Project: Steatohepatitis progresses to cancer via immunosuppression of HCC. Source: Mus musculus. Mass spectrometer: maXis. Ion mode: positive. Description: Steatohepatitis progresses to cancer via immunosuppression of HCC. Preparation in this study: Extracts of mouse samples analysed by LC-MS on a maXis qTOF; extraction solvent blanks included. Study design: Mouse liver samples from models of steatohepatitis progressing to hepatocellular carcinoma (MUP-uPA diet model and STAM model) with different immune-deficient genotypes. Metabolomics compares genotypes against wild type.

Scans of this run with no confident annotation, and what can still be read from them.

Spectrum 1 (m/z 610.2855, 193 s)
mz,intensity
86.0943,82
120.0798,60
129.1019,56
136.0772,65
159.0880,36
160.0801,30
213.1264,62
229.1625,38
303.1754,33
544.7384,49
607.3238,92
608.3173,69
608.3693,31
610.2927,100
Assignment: Small ions: 136.0772 C8H10NO+.

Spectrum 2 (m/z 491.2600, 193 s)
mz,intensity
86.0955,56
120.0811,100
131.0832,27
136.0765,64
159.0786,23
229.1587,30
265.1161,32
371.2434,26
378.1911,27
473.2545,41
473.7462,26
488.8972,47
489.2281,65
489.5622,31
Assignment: Small ions: 120.0811 C8H10N+, 86.0955 C5H12N+.

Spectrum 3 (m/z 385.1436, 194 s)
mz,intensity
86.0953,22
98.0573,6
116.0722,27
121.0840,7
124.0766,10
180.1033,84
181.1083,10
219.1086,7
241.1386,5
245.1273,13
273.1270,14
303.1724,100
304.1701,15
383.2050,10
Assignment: Ion formula probably C17H25N2O6S+. A better scan would help confirm this. Confidence 0.67.

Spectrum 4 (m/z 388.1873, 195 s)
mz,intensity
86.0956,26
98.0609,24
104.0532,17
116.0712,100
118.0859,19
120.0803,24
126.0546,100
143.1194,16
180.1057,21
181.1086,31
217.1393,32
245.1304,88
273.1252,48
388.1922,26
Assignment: Fragment formulas: 273.1252 C15H17N2O3+, 245.1304 C14H17N2O2+, 126.0546 C6H8NO2+, 116.0712 C5H10NO2+. Ion C20H26N3O5+, likely [M+H]+ of C20H25N3O5; structure open. Confidence 0.80.
Structure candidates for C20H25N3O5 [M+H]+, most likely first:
0.21 O=C1CCN(C(=O)NC(Cc2ccccc2)C(=O)N2CCCC2C(=O)O)CC1
0.09 CC1NC(=O)C(C)OC(=O)C2CCCN2C(=O)C(Cc2ccccc2)NC1=O (in silico)
0.70 other

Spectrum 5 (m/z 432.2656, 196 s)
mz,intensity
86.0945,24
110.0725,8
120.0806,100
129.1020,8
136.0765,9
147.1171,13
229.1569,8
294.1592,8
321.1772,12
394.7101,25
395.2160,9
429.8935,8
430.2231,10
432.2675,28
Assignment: Small ions: 147.1171 C11H15+, 136.0765 C8H10NO+, 120.0806 C8H10N+. Ranked ion formulas (unconfirmed): C27H34N3O2+ 0.15.

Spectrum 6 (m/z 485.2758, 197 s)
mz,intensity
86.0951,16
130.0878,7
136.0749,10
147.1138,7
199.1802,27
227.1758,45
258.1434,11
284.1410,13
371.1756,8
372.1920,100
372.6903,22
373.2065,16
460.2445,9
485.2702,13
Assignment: Ion C24H38N4NaO5+, likely [M+Na]+ of C24H38N4O5; structure open. This ion alone may not settle the call. Confidence 0.78.

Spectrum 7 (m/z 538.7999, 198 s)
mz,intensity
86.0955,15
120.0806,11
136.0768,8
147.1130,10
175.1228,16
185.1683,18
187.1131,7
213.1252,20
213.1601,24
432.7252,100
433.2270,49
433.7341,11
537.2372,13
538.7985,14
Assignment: Small ions: 136.0768 C8H10NO+, 120.0806 C8H10N+, 86.0955 C5H12N+.

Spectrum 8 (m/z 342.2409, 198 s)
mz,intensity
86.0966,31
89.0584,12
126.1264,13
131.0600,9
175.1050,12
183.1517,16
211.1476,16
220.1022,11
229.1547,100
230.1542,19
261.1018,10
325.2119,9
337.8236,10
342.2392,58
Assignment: Main product ions: 325.2119 C17H29N2O4+, 230.1542 C15H20NO+, 229.1547 C11H21N2O3+, 211.1476 C16H19+, 131.0600 C8H7N2+, 86.0966 C5H12N+. [M+H]+ of C17H31N3O4; a weak lead is diprotin A, CCC(C)C(N)C(=O)N1CCCC1C(=O)NC(C(=O)O)C(C)CC or something close to it. Confidence 0.56.
Structure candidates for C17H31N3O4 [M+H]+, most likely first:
0.38 diprotin A, CCC(C)C(N)C(=O)N1CCCC1C(=O)NC(C(=O)O)C(C)CC
0.05 Leu-Pro-Ile, CCC(C)C(NC(=O)C1CCCN1C(=O)C(N)CC(C)C)C(=O)O
0.04 Ile-Pro-Leu, CCC(C)C(N)C(=O)N1CCCC1C(=O)NC(CC(C)C)C(=O)O
0.53 other
